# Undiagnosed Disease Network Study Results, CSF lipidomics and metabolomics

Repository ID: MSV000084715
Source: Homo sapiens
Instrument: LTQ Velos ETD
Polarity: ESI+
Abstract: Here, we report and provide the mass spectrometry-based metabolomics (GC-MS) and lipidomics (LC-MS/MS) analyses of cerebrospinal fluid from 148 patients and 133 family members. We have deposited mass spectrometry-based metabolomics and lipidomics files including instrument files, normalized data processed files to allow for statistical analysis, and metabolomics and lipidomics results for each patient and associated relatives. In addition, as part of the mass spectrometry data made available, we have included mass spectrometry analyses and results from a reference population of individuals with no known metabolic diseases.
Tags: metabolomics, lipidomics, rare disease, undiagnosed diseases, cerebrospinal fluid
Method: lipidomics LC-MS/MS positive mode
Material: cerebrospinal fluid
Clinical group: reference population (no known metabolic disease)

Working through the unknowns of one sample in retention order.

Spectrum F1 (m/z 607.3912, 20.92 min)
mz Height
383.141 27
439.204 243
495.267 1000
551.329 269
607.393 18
Ion C38H56O4P+, likely [M+H]+ of C38H55O4P; structure open.
Structure candidates for C38H55O4P [M+H]+, most likely first: CC(C)(C)c1ccc(OP(=O)(Oc2ccc(C(C)(C)C)cc2C(C)(C)C)Oc2ccc(C(C)(C)C)cc2C(C)(C)C)cc1 (in silico) (16%) | (2-tert-butylphenyl) bis(2,4-ditert-butylphenyl) phosphate, CC(C)(C)c1ccc(OP(=O)(Oc2ccccc2C(C)(C)C)Oc2ccc(C(C)(C)C)cc2C(C)(C)C)c(C(C)(C)C)c1 (4%) | none of these (80%)
Peak formulas, by exact mass: 607.393 C38H56O4P+ precursor | 551.329 C34H48O4P+ loss of C4H8 | 495.267 C30H40O4P+ loss of C8H16 | 439.204 C26H32O4P+ loss of C12H24

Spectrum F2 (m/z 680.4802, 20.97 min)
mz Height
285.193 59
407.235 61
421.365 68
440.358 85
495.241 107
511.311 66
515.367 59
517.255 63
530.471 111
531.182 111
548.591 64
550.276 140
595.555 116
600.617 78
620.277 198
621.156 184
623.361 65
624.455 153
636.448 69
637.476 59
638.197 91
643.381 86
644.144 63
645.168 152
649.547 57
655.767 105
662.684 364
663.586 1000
Tentative composition C42H67NO4P+. Another ion of the same compound would help confirm this. Much of the strong signal is not assigned to this ion.

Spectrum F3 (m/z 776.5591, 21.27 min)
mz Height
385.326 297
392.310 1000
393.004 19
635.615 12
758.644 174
Tentative composition C45H79NO7P+. A better scan would help confirm this.

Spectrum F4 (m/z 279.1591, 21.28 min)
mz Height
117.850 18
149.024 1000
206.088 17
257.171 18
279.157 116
Ion C16H23O4+, likely [M+H]+ of C16H22O4; structure open. Class: Benzene and substituted derivatives.
Structure candidates for C16H22O4 [M+H]+, most likely first: Dibutyl phthalate, CCCCOC(=O)c1ccccc1C(=O)OCCCC (30%) | Octyl hydrogen phthalate, CCCCCCCCOC(=O)c1ccccc1C(=O)O (8%) | Diisobutyl phthalate, CC(C)COC(=O)c1ccccc1C(=O)OCC(C)C (6%) | none of these (56%)
Peak formulas, by exact mass: 279.157 C16H23O4+ precursor | 149.024 C8H5O3+ loss of C8H18O

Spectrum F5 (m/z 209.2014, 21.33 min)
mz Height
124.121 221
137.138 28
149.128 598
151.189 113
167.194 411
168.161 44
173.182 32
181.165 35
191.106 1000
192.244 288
The ion is C13H25N2+. A better scan would help confirm this.

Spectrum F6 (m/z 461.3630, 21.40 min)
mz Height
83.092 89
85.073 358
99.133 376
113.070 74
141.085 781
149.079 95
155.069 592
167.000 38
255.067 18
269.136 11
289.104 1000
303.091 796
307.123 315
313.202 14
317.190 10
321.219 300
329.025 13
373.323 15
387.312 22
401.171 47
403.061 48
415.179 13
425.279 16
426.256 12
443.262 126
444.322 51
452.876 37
The ion is C29H49O4+. A better scan would help confirm this. Much of the strong signal is not assigned to this ion.

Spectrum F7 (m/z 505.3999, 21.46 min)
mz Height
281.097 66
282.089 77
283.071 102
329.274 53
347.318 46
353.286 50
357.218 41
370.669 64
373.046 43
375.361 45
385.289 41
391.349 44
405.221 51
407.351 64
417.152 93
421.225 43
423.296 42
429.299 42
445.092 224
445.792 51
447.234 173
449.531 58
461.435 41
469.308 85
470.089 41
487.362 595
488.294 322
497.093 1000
Tentative composition C30H53N2O4+. A better scan would help confirm this.

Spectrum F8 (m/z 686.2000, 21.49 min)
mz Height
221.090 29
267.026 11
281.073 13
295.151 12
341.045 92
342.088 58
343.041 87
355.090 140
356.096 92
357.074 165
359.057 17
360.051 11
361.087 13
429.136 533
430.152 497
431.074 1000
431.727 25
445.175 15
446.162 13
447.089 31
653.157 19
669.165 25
Likely siloxane background ion. A better scan would help confirm this.

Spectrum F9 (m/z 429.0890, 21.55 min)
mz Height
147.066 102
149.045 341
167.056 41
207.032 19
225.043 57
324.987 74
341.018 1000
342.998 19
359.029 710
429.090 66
Likely siloxane background ion.

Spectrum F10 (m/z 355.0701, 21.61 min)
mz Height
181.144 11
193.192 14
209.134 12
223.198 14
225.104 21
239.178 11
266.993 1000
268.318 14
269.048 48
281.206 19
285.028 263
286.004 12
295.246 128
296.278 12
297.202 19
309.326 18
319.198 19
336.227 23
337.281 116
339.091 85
Likely siloxane background ion. A better scan would help confirm this.

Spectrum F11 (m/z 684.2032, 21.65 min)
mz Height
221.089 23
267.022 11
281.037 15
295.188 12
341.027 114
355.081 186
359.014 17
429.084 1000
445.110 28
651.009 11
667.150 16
Likely siloxane background ion. A better scan would help confirm this.

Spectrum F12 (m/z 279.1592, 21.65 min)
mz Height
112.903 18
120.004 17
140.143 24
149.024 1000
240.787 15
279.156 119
Ion C16H23O4+, likely [M+H]+ of C16H22O4; structure open. Class: Benzene and substituted derivatives.
Structure candidates for C16H22O4 [M+H]+, most likely first: Dibutyl phthalate, CCCCOC(=O)c1ccccc1C(=O)OCCCC (34%) | Octyl hydrogen phthalate, CCCCCCCCOC(=O)c1ccccc1C(=O)O (6%) | Diisobutyl phthalate, CC(C)COC(=O)c1ccccc1C(=O)OCC(C)C (6%) | none of these (54%)
Peak formulas, by exact mass: 279.156 C16H23O4+ precursor | 149.024 C8H5O3+ loss of C8H18O

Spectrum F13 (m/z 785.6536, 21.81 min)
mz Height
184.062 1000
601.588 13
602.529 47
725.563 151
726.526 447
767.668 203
The ion is C45H90N2O6P+. A better scan would help confirm this.
Peak formulas, by exact mass: 602.529 C35H73NO4P+ loss of C10H17NO2

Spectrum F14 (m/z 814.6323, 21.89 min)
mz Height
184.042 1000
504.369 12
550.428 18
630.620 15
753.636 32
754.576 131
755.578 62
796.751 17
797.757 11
The ion is C46H89NO8P+. A better scan would help confirm this.

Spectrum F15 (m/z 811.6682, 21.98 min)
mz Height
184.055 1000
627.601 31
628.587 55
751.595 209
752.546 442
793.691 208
Tentative composition C47H92N2O6P+. A better scan would help confirm this. Much of the strong signal is not assigned to this ion.
